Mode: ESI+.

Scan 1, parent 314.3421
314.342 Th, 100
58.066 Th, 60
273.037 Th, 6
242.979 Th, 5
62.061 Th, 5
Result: Fragment formulas: 62.061 C2H8NO+, 58.066 C3H8N+. Best ion formula, uncertain: C20H44NO+. Confidence 0.88. It comes off at 157 s.

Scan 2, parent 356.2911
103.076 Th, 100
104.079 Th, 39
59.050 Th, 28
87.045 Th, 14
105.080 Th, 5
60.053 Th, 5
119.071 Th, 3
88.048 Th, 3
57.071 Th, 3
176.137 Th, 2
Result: Small ions: 103.076 C5H11O2+, 87.045 C4H7O2+. It comes off at 158 s.

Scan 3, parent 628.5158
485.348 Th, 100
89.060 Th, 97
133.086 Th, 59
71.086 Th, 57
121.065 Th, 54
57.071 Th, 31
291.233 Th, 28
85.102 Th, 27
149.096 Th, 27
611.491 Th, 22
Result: Peaks explained: 121.065 C8H9O+, 71.086 C5H11+, 57.071 C4H9+. C36H70NO7+; most likely C36H66O7 as [M+NH4]+. No structure assigned. Confidence 0.99. It comes off at 264 s.
Structure candidates for C36H66O7 [M+NH4]+, most likely first: CCCCCCCCCOCCOCCOCCOCCOCCOCCOc1ccc(CCCCCCCCC)cc1 (in silico), p=9%; CCCCCCCCCCCCCCCCCCc1ccc(OCCOCCOCCOCCOCCOCCO)cc1, p=7%; none of these, p=84%

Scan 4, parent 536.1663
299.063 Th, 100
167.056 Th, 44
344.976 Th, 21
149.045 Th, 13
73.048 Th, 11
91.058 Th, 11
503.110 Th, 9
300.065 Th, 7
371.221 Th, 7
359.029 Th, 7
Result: Reads as siloxane background ion. Confidence 0.95. It comes off at 450 s.

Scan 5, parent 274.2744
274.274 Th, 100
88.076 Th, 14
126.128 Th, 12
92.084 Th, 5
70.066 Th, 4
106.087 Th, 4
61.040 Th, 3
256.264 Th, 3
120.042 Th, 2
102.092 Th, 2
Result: Assigned ions: 126.128 C8H16N+, 106.087 C4H12NO2+, 102.092 C5H12NO+, 88.076 C4H10NO+, 70.066 C4H8N+. [M+H]+ of C16H35NO2; a weak lead is Lauryldiethanolamine, CCCCCCCCCCCCN(CCO)CCO or something close to it. Confidence 0.52. It comes off at 464 s.
Structure candidates, most likely first: Lauryldiethanolamine, CCCCCCCCCCCCN(CCO)CCO as [M+H]+, p=38%; Palmitic acid, CCCCCCCCCCCCCCCC(=O)O as [M+NH4]+, p=3%; none of these, p=59%

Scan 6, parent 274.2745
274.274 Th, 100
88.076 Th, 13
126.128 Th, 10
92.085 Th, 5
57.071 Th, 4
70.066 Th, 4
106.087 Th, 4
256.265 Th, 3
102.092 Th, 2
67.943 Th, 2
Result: Fragments: 126.128 C8H16N+, 88.076 C4H10NO+, 70.066 C4H8N+, 57.071 C4H9+. [M+H]+ of C16H35NO2; a weak lead is Lauryldiethanolamine, CCCCCCCCCCCCN(CCO)CCO or something close to it. Confidence 0.52. It comes off at 509 s.
Structure candidates, most likely first: Lauryldiethanolamine, CCCCCCCCCCCCN(CCO)CCO as [M+H]+, p=38%; Palmitic acid, CCCCCCCCCCCCCCCC(=O)O as [M+NH4]+, p=3%; none of these, p=59%

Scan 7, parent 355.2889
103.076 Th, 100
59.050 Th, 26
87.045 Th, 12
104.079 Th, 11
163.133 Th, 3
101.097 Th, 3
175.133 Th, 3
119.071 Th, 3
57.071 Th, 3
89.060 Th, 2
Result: C17H40NO6+; most likely C17H36O6 as [M+NH4]+. No structure assigned. Class: Organooxygen compounds. The selected precursor is its M+1 isotope peak. Confidence 0.87. It comes off at 526 s.

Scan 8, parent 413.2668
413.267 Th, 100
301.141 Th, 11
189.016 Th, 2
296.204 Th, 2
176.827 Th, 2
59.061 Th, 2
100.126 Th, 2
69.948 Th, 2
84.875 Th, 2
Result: Composition C24H38NaO4+; not identified further. This scan alone may not settle the call. It comes off at 546 s.

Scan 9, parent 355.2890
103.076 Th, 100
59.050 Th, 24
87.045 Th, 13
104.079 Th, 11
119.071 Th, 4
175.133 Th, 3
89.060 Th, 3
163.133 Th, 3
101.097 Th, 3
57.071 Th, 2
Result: C17H40NO6+; most likely C17H36O6 as [M+NH4]+. No structure assigned. Class: Organooxygen compounds. The selected precursor is its M+1 isotope peak. Confidence 0.85. It comes off at 586 s.

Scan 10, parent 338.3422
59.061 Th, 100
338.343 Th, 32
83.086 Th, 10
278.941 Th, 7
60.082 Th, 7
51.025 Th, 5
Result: Best ion formula, uncertain: C22H44NO+. The call may need more than this one scan. Much of the strong signal is not assigned to this ion. It comes off at 642 s.

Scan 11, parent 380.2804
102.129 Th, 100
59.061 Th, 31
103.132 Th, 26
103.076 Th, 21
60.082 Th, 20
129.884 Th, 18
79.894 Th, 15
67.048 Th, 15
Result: Best ion formula, uncertain: C22H38NO4+. This scan alone may not settle the call. Confidence 0.80. It comes off at 663 s.

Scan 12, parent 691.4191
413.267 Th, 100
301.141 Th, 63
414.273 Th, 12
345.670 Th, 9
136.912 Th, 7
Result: C40H60NaO8+; most likely C40H60O8 as [M+Na]+. No structure assigned. This scan alone may not settle the call. Confidence 0.77. It comes off at 674 s.

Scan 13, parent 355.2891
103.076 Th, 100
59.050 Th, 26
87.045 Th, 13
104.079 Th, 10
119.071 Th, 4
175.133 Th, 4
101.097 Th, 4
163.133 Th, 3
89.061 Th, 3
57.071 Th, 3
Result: C17H40NO6+; most likely C17H36O6 as [M+NH4]+. No structure assigned. The selected precursor is its M+1 isotope peak. Confidence 0.82. It comes off at 715 s.

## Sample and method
Organism: Homo sapiens
Sample: material: plasma; method: positive mode (ESI+); extract: chloroform/methanol (2:1)
Project: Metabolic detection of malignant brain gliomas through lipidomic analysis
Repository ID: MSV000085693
